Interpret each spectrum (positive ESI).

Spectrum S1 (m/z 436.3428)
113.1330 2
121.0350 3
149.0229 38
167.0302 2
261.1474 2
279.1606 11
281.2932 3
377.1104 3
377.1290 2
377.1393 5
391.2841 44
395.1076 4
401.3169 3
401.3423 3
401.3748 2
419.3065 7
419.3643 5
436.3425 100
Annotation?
Best ion formula, uncertain: C26H46NO4+. This scan alone may not settle the call. Estimated probability 0.70. Retention 202 s.
Chance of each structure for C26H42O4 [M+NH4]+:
  Dinonyl phthalate, CCCCCCCCCOC(=O)c1ccccc1C(=O)OCCCCCCCCC (0.08)
  Octyl decyl phthalate, CCCCCCCCCCOC(=O)c1ccccc1C(=O)OCCCCCCCC (0.04)
  2-octadecoxycarbonylbenzoic acid, CCCCCCCCCCCCCCCCCCOC(=O)c1ccccc1C(=O)O (0.03)
  something else (0.85)
Peaks:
  113.1330: C8H17+
  149.0229: C8H5O3+
  391.2841: C24H39O4+ loss of C2H7N
  436.3425: precursor

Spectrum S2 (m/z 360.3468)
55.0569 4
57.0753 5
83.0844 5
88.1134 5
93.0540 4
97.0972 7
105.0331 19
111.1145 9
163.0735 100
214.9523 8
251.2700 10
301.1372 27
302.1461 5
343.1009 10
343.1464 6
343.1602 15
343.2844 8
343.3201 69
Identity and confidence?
The ion is C21H46NO3+. This scan alone may not settle the call. Retention 212 s.

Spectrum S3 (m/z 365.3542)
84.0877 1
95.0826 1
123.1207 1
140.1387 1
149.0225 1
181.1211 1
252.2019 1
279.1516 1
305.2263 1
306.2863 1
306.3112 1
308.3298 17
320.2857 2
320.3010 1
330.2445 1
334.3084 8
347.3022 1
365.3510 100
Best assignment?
The ion is C23H45N2O+. This scan alone may not settle the call. Estimated probability 0.96. Retention 204 s.
Peaks:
  308.3298: C21H42N+ loss of C2H3NO
  334.3084: C22H40NO+ loss of CH5N
  365.3510: precursor

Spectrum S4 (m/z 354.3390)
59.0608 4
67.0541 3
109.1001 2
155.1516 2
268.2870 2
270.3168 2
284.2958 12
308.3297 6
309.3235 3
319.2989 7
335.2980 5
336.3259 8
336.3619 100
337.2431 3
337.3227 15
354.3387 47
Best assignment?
Best ion formula, uncertain: C22H44NO2+. This scan alone may not settle the call. Retention 204 s.

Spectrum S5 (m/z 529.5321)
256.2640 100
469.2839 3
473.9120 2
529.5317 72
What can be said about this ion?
Formula candidates: C32H69N2O3+ 0.41. Retention 208 s.

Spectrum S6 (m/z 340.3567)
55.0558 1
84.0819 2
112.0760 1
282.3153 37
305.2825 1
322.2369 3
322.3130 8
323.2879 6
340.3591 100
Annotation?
Best ion formula, uncertain: C22H46NO+. This scan alone may not settle the call. Estimated probability 0.73. Retention 207 s.
Peaks:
  282.3153: C19H40N+ loss of C3H6O
  340.3591: precursor

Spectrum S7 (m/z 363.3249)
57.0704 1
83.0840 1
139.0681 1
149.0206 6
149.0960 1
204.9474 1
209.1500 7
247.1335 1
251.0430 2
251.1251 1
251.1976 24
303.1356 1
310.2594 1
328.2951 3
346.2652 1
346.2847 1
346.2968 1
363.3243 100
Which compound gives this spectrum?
Best ion formula, uncertain: C22H44NaO2+. This ion alone may not settle the call. Estimated probability 0.61. Retention 209 s.
Peaks:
  209.1500: C11H22NaO2+
  251.1976: C14H28NaO2+
  363.3243: precursor

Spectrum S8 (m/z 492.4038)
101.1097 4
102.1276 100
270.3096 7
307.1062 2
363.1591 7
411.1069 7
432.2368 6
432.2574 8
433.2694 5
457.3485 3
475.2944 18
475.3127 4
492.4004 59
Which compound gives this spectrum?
Best ion formula, uncertain: C30H54NO4+. This scan alone may not settle the call. Estimated probability 0.79. Retention 202 s.

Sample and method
Species: Mus musculus
Material: dorsal root ganglia
Time: 24 weeks of age
Treatment: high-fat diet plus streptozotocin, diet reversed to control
Strain: C57BL/6
Project: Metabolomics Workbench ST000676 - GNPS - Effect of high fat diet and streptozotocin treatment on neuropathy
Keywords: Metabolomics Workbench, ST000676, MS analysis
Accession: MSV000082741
